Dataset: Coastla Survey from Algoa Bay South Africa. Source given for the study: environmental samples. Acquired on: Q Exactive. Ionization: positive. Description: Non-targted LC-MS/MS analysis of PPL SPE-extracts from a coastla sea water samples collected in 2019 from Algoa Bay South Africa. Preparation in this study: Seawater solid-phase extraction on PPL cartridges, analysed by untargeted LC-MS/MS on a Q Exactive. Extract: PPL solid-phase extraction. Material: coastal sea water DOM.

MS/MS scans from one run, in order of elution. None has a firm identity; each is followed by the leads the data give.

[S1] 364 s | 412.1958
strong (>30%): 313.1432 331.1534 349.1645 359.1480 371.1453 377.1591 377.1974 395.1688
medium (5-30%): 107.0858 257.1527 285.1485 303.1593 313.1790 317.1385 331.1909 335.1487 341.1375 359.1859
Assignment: C20H30NO8+; most likely C20H26O8 as [M+NH4]+. No structure assigned.

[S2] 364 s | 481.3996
strong (>30%): 140.1434 [C9H18N+] 481.4000 [C28H53N2O4+ (precursor)]
medium (5-30%): 84.0812 [C5H10N+ tetrahydropyridinium (piperidine type)] 123.1169 [C9H15+] 342.2634
weak (<5%): 81.0705 [C6H9+] 91.0546 [C7H7+] 95.0862 [C7H11+] 97.0655 [C6H9O+] 107.0860 [C8H11+] 109.0652 [C7H9O+] 109.1014 [C8H13+] 123.0807 [C8H11O+] 149.0966 [C10H13O+] 161.0963 [C11H13O+] 203.1066 [C13H15O2+] 428.1751 464.2011
Assignment: Likely Bis(2,2,6,6-tetramethyl-4-piperidyl)sebacate, CC1(C)CC(OC(=O)CCCCCCCCC(=O)OC2CC(C)(C)NC(C)(C)C2)CC(C)(C)N1 (C28H52N2O4, [M+H]+). Class: Fatty Acyls.
Possible structures for C28H52N2O4 [M+H]+ (probability): Bis(2,2,6,6-tetramethyl-4-piperidyl)sebacate, CC1(C)CC(OC(=O)CCCCCCCCC(=O)OC2CC(C)(C)NC(C)(C)C2)CC(C)(C)N1: 0.76; other: 0.24

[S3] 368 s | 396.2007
strong (>30%): 297.1487 [C19H21O3+ (loss of CH9NO4)] 315.1587 333.1694 [C19H25O5+ (loss of CH5NO2)] 343.1538 [C20H23O5+ (loss of 2 H2O + NH3)] 361.1641 379.1764 [C20H27O7+ (loss of NH3)]
medium (5-30%): 99.0921 119.0858 [C9H11+] 255.1383 [C17H19O2+ (loss of C3H11NO5)] 269.1536 [C18H21O2+ (loss of C2H9NO5)] 287.1635 301.1431 [C18H21O4+ (loss of C2H9NO3)] 319.1538 [C18H23O5+ (loss of C2H7NO2)] 325.1430 355.1498 361.1267 364.2690 379.1369
Assignment: C20H30NO7+; most likely C20H26O7 as [M+NH4]+. No structure assigned.

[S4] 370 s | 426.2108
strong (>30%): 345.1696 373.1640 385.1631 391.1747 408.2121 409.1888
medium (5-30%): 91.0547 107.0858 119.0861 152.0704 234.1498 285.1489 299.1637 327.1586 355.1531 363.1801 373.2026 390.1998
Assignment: The ion is C21H32NO8+.

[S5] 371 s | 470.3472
strong (>30%): 470.3474 [C26H48NO6+ (precursor)]
medium (5-30%): 85.0644 [C5H9O+] 95.0859 [C7H11+] 182.1538 [C11H20NO+] 352.2478 452.3367 [C26H46NO5+ (loss of H2O)]
weak (<5%): 81.0332 [C5H5O+] 81.0696 [C6H9+] 83.0852 [C6H11+] 93.0703 [C7H9+] 105.0702 [C8H9+] 107.0858 [C8H11+] 119.0856 [C9H11+] 121.1013 [C9H13+] 147.1167 [C11H15+] 316.2269 416.3156 [C26H42NO3+ (loss of 3 H2O)] 434.3258
Assignment: [M+H]+ of C26H47NO6; a weak lead is CCCCC(O)C(O)C=CC=C(CCCCC1NC(C)CCCC1CC(=O)O)CC(O)CO or something close to it.
Possible structures for C26H47NO6 [M+H]+ (probability): CCCCC(O)C(O)C=CC=C(CCCCC1NC(C)CCCC1CC(=O)O)CC(O)CO: 0.34; other: 0.66

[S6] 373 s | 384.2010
strong (>30%): 117.0912 [C6H13O2+] 175.1329 [C9H19O3+]
medium (5-30%): 115.0756 [C6H11O2+] 233.1744 [C12H25O4+ (loss of C7H5NO3)] 251.1851 303.1592 [C18H23O4+ (loss of CH7NO3)] 331.1537 349.1644 [C19H25O6+ (loss of H2O + NH3)] 367.2687
weak (<5%): 99.0809 [C6H11O+] 101.0965 193.1430 285.1484 321.1690 331.1907 343.1521 366.2796 367.1746
Assignment: C19H30NO7+; most likely C19H26O7 as [M+NH4]+. No structure assigned.

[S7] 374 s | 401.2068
strong (>30%): 234.1124 [C13H16NO3+ (loss of C9H13NO2)] 401.2062 [C22H29N2O5+ (precursor)]
medium (5-30%): 135.0805 [C9H11O+] 147.0804 [C10H11O+] 161.0960 [C11H13O+] 173.0961 [C12H13O+]
weak (<5%): 100.0395 [C4H6NO2+] 105.0702 [C8H9+] 107.0496 107.0860 145.0645 145.1014 [C11H13+] 191.1067 348.1522 360.1488 366.1634 383.1466 383.1858
Assignment: C22H29N2O5+; most likely C22H28N2O5 as [M+H]+. No structure assigned.
Possible structures for C22H28N2O5 [M+H]+ (probability): CC(Cc1ccc(OCC2CNC(=O)O2)cc1)NCC(O)COc1ccccc1 (in silico): 0.20; other: 0.80

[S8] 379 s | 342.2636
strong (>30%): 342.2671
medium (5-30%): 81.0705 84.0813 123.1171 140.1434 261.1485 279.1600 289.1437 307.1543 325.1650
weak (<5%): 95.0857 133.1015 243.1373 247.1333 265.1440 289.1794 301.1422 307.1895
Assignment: Low-mass fragments fit 140.1434 C9H18N+, 133.1015 C10H13+, 123.1171 C9H15+, 95.0857 C7H11+, 84.0813 C5H10N+, 81.0705 C6H9+. Often a marker: 84.0813 (lysine or pipecolate immonium); isomers are possible. No formula scored well. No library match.

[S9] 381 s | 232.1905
strong (>30%): 88.0762 [C4H10NO+ (loss of C8H16O2)] 106.0866 [C4H12NO2+ (loss of C8H14O)] 171.1378 [C10H19O2+ (loss of C2H7NO)]
medium (5-30%): 232.1898 [C12H26NO3+ (precursor)]
weak (<5%): 109.1014 127.1118 155.1060 165.0907 187.1116 214.1237 214.1800 [C12H24NO2+ (loss of H2O)]
Assignment: Likely N,N-bis(2-hydroxyethyl)octanamide, CCCCCCCC(=O)N(CCO)CCO (C12H25NO3, [M+H]+).
Possible structures for C12H25NO3 [M+H]+ (probability): N,N-bis(2-hydroxyethyl)octanamide, CCCCCCCC(=O)N(CCO)CCO: 0.78; other: 0.22

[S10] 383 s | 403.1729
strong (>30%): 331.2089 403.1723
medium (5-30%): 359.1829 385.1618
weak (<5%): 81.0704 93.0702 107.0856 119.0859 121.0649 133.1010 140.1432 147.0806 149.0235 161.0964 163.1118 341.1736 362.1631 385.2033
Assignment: Ion formula probably C20H28NaO7+.

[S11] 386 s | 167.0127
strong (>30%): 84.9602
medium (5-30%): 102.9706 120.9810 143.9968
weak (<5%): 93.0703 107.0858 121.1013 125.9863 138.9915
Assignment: Reads as inorganic or metal-containing ion.

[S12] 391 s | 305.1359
strong (>30%): 305.1362 [C15H22NaO5+ (precursor)]
medium (5-30%): 177.0887 [C9H14NaO2+ (loss of C6H8O3)] 247.0940 [C12H16NaO4+ (loss of C3H6O)] 287.1644
weak (<5%): 81.0706 [C6H9+] 83.0496 [C5H7O+] 95.0862 [C7H11+] 97.0654 [C6H9O+] 107.0857 [C8H11+ (loss of C7H11NaO5)] 109.0653 [C7H9O+ (loss of C8H13NaO4)] 113.0966 [C7H13O+ (loss of C8H9NaO4)] 119.0856 [C9H11+ (loss of C6H11NaO5)] 155.1067 [C9H15O2+ (loss of C6H7NaO3)] 159.1169 [C12H15+ (loss of C3H7NaO5)] 245.1529 259.1685 269.1539 287.1286
Assignment: C15H22NaO5+; most likely C15H22O5 as [M+Na]+. No structure assigned.

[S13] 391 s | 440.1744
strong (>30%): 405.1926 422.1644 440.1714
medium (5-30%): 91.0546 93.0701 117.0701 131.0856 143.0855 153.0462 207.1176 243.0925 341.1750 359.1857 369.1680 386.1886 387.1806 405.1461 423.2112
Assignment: Neutral losses: H2O to 422.1644. Low-mass fragments fit 143.0855 C11H11+, 131.0856 C10H11+, 117.0701 C9H9+, 93.0701 C7H9+, 91.0546 C7H7+. No formula scored well. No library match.

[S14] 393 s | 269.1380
strong (>30%): 167.0703 [C9H11O3+ (loss of C5H10O2)] 251.1275 [C14H19O4+ (loss of H2O)] 269.1380 [C14H21O5+ (precursor)]
medium (5-30%): 93.0703 [C7H9+ (loss of C7H12O5)] 111.0444 [C6H7O2+ (loss of C8H14O3)] 121.1013 [C9H13+ (loss of C5H8O5)] 127.0754 [C7H11O2+ (loss of C7H10O3)] 135.1169 [C10H15+ (loss of C4H6O5)] 139.0752 [C8H11O2+ (loss of C6H10O3)] 149.0599 [C9H9O2+ (loss of C5H12O3)] 151.0391 [C8H7O3+ (loss of C6H14O2)] 191.1065 [C12H15O2+ (loss of C2H6O3)] 197.0808 [C10H13O4+ (loss of C4H8O)] 205.1223 [C13H17O2+ (loss of CH2O2 + H2O)] 209.1171 [C12H17O3+ (loss of C2H4O2)] 223.1325 [C13H19O3+ (loss of CH2O2)] 233.1177 [C14H17O3+ (loss of 2 H2O)] 233.1531
Assignment: C14H21O5+; most likely C14H20O5 as [M+H]+. No structure assigned.

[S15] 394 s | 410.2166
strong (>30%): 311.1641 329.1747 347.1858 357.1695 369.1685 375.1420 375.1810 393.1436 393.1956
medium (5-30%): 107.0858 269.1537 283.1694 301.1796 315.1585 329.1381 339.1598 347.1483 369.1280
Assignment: Neutral losses: H2O + NH3 to 375.1810. Low-mass fragments fit 107.0858 C8H11+. No formula scored well. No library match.

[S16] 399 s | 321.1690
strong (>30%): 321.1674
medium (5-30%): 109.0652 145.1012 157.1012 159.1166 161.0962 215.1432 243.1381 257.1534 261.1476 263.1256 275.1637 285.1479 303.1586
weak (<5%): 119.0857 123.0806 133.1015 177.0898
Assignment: Neutral losses: H2O to 303.1586, 2 H2O to 285.1479, CH2O2 to 275.1637, CH2O2 + H2O to 257.1534. Low-mass fragments fit 161.0962 C11H13O+, 157.1012 C12H13+, 145.1012 C11H13+, 133.1015 C10H13+, 123.0806 C8H11O+, 119.0857 C9H11+, 109.0652 C7H9O+. No formula scored well. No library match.

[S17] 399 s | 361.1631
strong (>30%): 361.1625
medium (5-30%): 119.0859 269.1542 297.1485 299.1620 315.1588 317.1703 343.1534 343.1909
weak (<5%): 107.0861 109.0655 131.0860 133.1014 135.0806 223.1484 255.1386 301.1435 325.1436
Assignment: Neutral losses: H2O to 343.1534, 2 H2O to 325.1436, CH2O2 to 315.1588, CH2O2 + H2O to 297.1485. Low-mass fragments fit 135.0806 C9H11O+, 133.1014 C10H13+, 131.0860 C10H11+, 119.0859 C9H11+, 109.0655 C7H9O+, 107.0861 C8H11+. No formula scored well. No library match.

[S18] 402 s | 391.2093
strong (>30%): 149.0234 [C8H5O3+] 391.2092 [C20H32NaO6+ (precursor)]
medium (5-30%): 249.1461 [C13H22NaO3+ (loss of C7H10O3)] 347.2189 373.1570 373.2049
weak (<5%): 81.0704 [C6H9+] 95.0495 [C6H7O+] 109.0651 [C7H9O+] 121.1013 [C9H13+] 143.0853 [C11H11+] 167.0338 [C8H7O4+] 327.1586 327.1950 329.2093 [C19H30NaO3+ (loss of CH2O3)] 355.1526 355.1902 359.1474
Assignment: Ion formula probably C20H32NaO6+.

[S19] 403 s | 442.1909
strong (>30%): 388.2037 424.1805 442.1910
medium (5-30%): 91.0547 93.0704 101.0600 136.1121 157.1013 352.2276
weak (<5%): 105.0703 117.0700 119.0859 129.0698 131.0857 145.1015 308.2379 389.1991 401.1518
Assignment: Neutral losses: H2O to 424.1805. Low-mass fragments fit 157.1013 C12H13+, 136.1121 C9H14N+, 101.0600 C5H9O2+, 93.0704 C7H9+, 91.0547 C7H7+. Tentative formulas, best first: C23H34Cl2NO3+ 0.20. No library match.

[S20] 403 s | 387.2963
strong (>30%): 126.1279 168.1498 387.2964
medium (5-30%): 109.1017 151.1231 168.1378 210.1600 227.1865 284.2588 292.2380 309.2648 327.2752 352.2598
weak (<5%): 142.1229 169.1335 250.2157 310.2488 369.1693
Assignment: Neutral losses: H2O + NH3 to 352.2598, C2H4O2 to 327.2752. Low-mass fragments fit 169.1335 C9H17N2O+, 168.1498 C9H18N3+, 151.1231 C9H15N2+, 142.1229 C8H16NO+, 126.1279 C8H16N+, 109.1017 C8H13+. Tentative formulas, best first: C19H39N4O4+ 0.37. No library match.

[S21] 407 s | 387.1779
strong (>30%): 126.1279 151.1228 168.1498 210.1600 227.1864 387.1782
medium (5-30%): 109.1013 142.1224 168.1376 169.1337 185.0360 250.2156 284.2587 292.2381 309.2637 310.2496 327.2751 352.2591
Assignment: The ion is C20H28NaO6+. A better scan would help confirm this.

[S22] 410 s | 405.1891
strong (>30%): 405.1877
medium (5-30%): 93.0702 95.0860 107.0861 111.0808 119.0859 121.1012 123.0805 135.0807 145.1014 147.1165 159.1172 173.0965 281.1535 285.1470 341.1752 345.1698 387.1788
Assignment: Neutral losses: H2O to 387.1788, C2H4O2 to 345.1698, CH2O2 + H2O to 341.1752. Low-mass fragments fit 159.1172 C12H15+, 145.1014 C11H13+, 135.0807 C9H11O+, 123.0805 C8H11O+, 121.1012 C9H13+, 119.0859 C9H11+, 111.0808 C7H11O+, 107.0861 C8H11+, 95.0860 C7H11+, 93.0702 C7H9+. Tentative formulas, best first: C21H26N4NaO3+ 0.11. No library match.

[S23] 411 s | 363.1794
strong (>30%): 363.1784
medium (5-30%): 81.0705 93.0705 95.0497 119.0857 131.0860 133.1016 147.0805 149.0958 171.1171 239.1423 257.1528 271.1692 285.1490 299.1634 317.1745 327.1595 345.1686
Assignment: Neutral losses: 2 H2O to 327.1595, CH2O2 to 317.1745, CH2O2 + H2O to 299.1634. Low-mass fragments fit 171.1171 C13H15+, 147.0805 C10H11O+, 133.1016 C10H13+, 131.0860 C10H11+, 119.0857 C9H11+, 95.0497 C6H7O+, 93.0705 C7H9+, 81.0705 C6H9+. No formula scored well. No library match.

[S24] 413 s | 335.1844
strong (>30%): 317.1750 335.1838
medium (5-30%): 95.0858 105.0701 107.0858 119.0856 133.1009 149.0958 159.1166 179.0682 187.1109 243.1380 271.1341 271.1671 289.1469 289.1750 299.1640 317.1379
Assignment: Neutral losses: H2O to 317.1750, 2 H2O to 299.1640. Low-mass fragments fit 119.0856 C9H11+, 107.0858 C8H11+, 105.0701 C8H9+, 95.0858 C7H11+. No formula scored well. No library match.

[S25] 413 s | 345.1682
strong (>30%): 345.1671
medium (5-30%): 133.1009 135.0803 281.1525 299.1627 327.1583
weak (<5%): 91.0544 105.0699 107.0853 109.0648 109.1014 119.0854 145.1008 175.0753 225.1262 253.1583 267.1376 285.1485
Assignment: Neutral losses: H2O to 327.1583, CH2O2 to 299.1627, C2H4O2 to 285.1485, CH2O2 + H2O to 281.1525. Low-mass fragments fit 135.0803 C9H11O+, 119.0854 C9H11+, 109.1014 C8H13+, 109.0648 C7H9O+, 107.0853 C8H11+, 105.0699 C8H9+, 91.0544 C7H7+. Often a marker: 91.0544 (benzyl or tropylium); isomers are possible. No formula scored well. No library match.
